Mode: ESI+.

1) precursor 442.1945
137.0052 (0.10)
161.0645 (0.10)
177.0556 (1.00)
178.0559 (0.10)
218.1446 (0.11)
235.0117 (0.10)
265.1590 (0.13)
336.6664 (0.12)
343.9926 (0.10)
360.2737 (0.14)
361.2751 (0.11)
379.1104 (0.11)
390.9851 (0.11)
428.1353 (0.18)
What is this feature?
Ion C23H28N3O6+, likely [M+H]+ of C23H27N3O6; structure open. This scan alone may not settle the call. (p = 0.71). tR 3.5 min.
Peak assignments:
- 265.1590 C19H21O+
- 177.0556 C10H9O3+

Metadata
Sample origin: Homo sapiens
Acquired on: impact
Sample: material: feces; method: C18 reverse phase, ESI positive, Maxis Impact HD; extract: ethanol-water (9:1); clinical group: healthy; time: day 12
Study: Malawi Legume Study
Tags: Stool, metabolomics
